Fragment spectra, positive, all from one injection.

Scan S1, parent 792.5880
184.0855 | 100
506.3915 | 2
526.3806 | 9
552.4128 | 2
651.6220 | 3
731.6331 | 7
732.5928 | 69
733.5422 | 21 = C43H76NO6P+•
Best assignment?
Ion formula probably C46H83NO7P+. Likely class: Glycerophospholipids. This scan alone may not settle the call. Estimated probability 0.90. Observed at 20.0 min.

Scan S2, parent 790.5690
146.9817 | 17 = C2H5NaO4P+
585.5235 | 17
607.5059 | 43
731.4978 | 100 = C41H73NaO7P+
732.5023 | 4
790.5721 | 15 = C44H82NNaO7P+ precursor
Which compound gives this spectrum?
Likely formula C44H82NO7P ([M+Na]+, ion C44H82NNaO7P+). Estimated probability 0.75. Observed at 20.0 min.

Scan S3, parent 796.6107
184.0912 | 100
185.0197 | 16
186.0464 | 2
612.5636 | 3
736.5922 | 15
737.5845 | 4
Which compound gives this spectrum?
Ion formula probably C46H85NO7P+. The selected precursor is its M+2 isotope peak. Observed at 20.1 min.

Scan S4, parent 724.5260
266.3040 | 2
361.3770 | 30
364.2631 | 100 = C25H34NO+
364.9160 | 2
583.5291 | 2
706.5702 | 16
Which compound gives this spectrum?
Ion formula probably C41H75NO7P+. Likely class: Glycerophospholipids. This scan alone may not settle the call. Estimated probability 0.85. Observed at 20.2 min.

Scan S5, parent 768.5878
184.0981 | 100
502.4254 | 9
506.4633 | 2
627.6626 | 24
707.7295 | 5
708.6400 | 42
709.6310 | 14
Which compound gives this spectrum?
Ion formula probably C44H83NO7P+. This scan alone may not settle the call. Observed at 20.3 min.

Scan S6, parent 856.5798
146.9818 | 33 = C2H5NaO4P+
513.2375 | 4 = C27H39NaO6P+
651.5347 | 19 = C43H71O4+
673.5162 | 100
797.5095 | 15 = C45H75NaO8P+
856.5821 | 3 = C48H84NNaO8P+ precursor
Which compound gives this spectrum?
A weak lead: PC 40:6, C48H84NO8P, [M+Na]+. Estimated probability 0.61. Observed at 20.3 min.

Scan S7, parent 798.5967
184.0911 | 99
615.6052 | 3
739.5970 | 100 = C44H84O6P+
Which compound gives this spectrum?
Ion formula probably C45H85NO8P+. This scan alone may not settle the call. Estimated probability 0.73. Observed at 20.5 min.

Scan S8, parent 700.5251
337.3046 | 24
364.2965 | 100 = C19H43NO3P+
682.5765 | 14
What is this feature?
Likely the lipid PE 34:1 (C39H76NO8P, [M+H-H2O]+). This scan alone may not settle the call. Estimated probability 0.73. Observed at 20.6 min.

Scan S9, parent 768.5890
184.0529 | 100
528.3574 | 9
627.5339 | 88 = C41H71O4+
709.5216 | 10
What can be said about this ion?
Likely the lipid PC O-36:4 (C44H82NO7P, [M+H]+). This scan alone may not settle the call. Estimated probability 0.73. Observed at 20.6 min.

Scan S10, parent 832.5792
146.9817 | 37 = C2H5NaO4P+
341.3049 | 7 = C21H41O3+
489.2370 | 4 = C25H39NaO6P+
627.5343 | 15
649.5159 | 100
773.5082 | 17 = C43H75NaO8P+
832.5812 | 5 = C46H84NNaO8P+ precursor
Best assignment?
A weak lead: PC 38:4, C46H84NO8P, [M+Na]+. Estimated probability 0.50. Observed at 20.7 min.

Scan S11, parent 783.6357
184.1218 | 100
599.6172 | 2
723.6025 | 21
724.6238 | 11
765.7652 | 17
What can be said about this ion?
Ion formula probably C45H88N2O6P+. Observed at 20.8 min.

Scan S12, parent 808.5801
146.9818 | 54 = C2H5NaO4P+
465.2372 | 3
603.5343 | 30 = C39H71O4+
625.5158 | 100
749.5089 | 63 = C41H75NaO8P+
808.5828 | 41 = C44H84NNaO8P+ precursor
Best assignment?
Ion formula probably C44H84NNaO8P+. Likely class: Glycerophospholipids. Estimated probability 0.64. Observed at 20.9 min.

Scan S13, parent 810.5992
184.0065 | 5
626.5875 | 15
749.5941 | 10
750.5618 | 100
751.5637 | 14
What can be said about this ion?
Ion formula probably C46H85NO8P+. This scan alone may not settle the call. Observed at 21.0 min.

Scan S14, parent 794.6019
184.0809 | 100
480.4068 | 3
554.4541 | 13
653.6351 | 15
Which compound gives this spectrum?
Ion formula probably C46H85NO7P+. This scan alone may not settle the call. Observed at 21.1 min.

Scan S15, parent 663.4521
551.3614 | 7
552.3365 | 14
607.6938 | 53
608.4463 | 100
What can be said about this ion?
Ion formula C42H64O4P+; adduct and structure open. This scan alone may not settle the call. Some main peaks are unassigned, so the spectrum may be mixed. Observed at 21.2 min.

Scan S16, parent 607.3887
383.1406 | 3
439.2029 | 25 = C26H32O4P+
495.2656 | 100 = C30H40O4P+
551.3287 | 27 = C34H48O4P+
Annotation?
Likely formula C38H55O4P ([M+H]+, ion C38H56O4P+). Estimated probability 0.88. Observed at 21.2 min.
Possible structures for C38H55O4P [M+H]+ (probability): CC(C)(C)c1ccc(OP(=O)(Oc2ccc(C(C)(C)C)cc2C(C)(C)C)Oc2ccc(C(C)(C)C)cc2C(C)(C)C)cc1 (in silico) (0.16) | (2-tert-butylphenyl) bis(2,4-ditert-butylphenyl) phosphate, CC(C)(C)c1ccc(OP(=O)(Oc2ccccc2C(C)(C)C)Oc2ccc(C(C)(C)C)cc2C(C)(C)C)c(C(C)(C)C)c1 (0.04) | not listed (0.80)

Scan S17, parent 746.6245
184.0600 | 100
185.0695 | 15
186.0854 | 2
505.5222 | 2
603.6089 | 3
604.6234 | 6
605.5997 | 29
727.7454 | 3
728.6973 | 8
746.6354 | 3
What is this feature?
Ion formula probably C42H86N2O6P+. The selected precursor is its M+1 isotope peak. Observed at 21.4 min.

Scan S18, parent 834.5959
146.9818 | 72 = C2H5NaO4P+
184.0732 | 2
469.2699 | 2
491.2532 | 6 = C25H41NaO6P+
629.5499 | 37
651.5316 | 100
652.5418 | 3
775.5240 | 23 = C43H77NaO8P+
834.5984 | 8 = C46H86NNaO8P+ precursor
Best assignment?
Ion formula probably C46H86NNaO8P+. Estimated probability 0.59. Observed at 21.4 min.

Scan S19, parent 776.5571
184.1377 | 3
385.3665 | 32 = C24H49O3+
392.3435 | 100
392.9794 | 2
635.6635 | 3
651.6904 | 6
652.6674 | 4
758.7051 | 16
Which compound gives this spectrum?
A weak lead: PE 40:5, C45H80NO8P, [M+H-H2O]+. Estimated probability 0.68. Observed at 21.5 min.

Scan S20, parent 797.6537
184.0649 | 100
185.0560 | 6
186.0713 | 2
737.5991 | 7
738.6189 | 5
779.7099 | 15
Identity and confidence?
Likely the lipid SM 41:3;O2 (C46H89N2O6P, [M+H]+). This scan alone may not settle the call. Estimated probability 0.75. Observed at 21.6 min.

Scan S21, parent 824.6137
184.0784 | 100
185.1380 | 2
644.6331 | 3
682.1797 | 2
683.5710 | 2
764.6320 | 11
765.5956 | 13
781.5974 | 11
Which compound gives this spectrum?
Ion formula probably C47H87NO8P+. This scan alone may not settle the call. Some main peaks are unassigned, so the spectrum may be mixed. Observed at 21.6 min.

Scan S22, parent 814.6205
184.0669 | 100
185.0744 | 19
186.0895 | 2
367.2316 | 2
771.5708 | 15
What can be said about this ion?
Ion formula probably C46H87NO8P+. The selected precursor is its M+2 isotope peak. Observed at 21.6 min.

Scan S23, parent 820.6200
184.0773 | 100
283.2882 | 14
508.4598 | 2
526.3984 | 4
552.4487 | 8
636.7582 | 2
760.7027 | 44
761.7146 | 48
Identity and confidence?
Ion formula probably C48H87NO7P+. Observed at 21.6 min.

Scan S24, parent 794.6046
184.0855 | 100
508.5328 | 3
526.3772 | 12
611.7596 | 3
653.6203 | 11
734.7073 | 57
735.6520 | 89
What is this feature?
Ion formula probably C46H85NO7P+. This scan alone may not settle the call. Some main peaks are unassigned, so the spectrum may be mixed. Observed at 21.7 min.

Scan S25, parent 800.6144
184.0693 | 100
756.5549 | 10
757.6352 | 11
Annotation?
Ion formula C45H87NO8P+; adduct and structure open. Observed at 21.7 min.

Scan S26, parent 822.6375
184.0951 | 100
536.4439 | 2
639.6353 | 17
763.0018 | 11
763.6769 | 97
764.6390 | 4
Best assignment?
Ion formula probably C48H89NO7P+. This scan alone may not settle the call. Observed at 21.7 min.

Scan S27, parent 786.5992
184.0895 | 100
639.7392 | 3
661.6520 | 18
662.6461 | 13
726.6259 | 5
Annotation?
Ion formula C44H85NO8P+; adduct and structure open. This scan alone may not settle the call. Observed at 21.8 min.

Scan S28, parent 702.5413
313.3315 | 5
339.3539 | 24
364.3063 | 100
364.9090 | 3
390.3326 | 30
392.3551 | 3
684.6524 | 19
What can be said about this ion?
Ion formula C39H77NO7P+; adduct and structure open. This scan alone may not settle the call. Observed at 21.8 min.

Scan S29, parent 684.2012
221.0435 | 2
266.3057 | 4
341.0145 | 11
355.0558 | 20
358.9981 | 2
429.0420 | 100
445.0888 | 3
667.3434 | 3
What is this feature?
Reads as siloxane background ion. This scan alone may not settle the call. Estimated probability 0.93. Observed at 21.8 min.

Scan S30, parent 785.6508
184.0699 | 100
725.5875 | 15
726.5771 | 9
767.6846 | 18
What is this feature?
Ion formula probably C45H90N2O6P+. Observed at 22.0 min.

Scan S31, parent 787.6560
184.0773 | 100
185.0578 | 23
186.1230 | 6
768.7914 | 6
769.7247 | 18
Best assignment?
Ion formula probably C45H90N2O6P+. The selected precursor is its M+2 isotope peak. Observed at 22.0 min.

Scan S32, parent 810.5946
146.9816 | 100 = C2H5NaO4P+
184.0731 | 19
265.2523 | 3
467.2526 | 7 = C23H41NaO6P+
605.5496 | 53
606.5531 | 4
627.5310 | 83
628.5365 | 7
751.5233 | 27 = C41H77NaO8P+
810.5982 | 11 = C44H86NNaO8P+ precursor
Which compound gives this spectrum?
Ion formula probably C44H86NNaO8P+. This scan alone may not settle the call. Estimated probability 0.81. Observed at 22.1 min.

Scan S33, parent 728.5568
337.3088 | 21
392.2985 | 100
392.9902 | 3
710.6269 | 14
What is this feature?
Ion formula C41H79NO7P+; adduct and structure open. Observed at 22.1 min.

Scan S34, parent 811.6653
184.1110 | 100 = C13H14N+
185.0594 | 6 = C12H9O2+
628.6931 | 3
751.7769 | 2
752.7186 | 20
753.6841 | 6
793.8174 | 15
794.8001 | 10
Annotation?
A weak lead: SM 42:3;O2, C47H91N2O6P, [M+H]+. This scan alone may not settle the call. Estimated probability 0.67. Observed at 22.2 min.

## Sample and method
Organism: Homo sapiens
MS platform: LTQ Velos ETD
Sample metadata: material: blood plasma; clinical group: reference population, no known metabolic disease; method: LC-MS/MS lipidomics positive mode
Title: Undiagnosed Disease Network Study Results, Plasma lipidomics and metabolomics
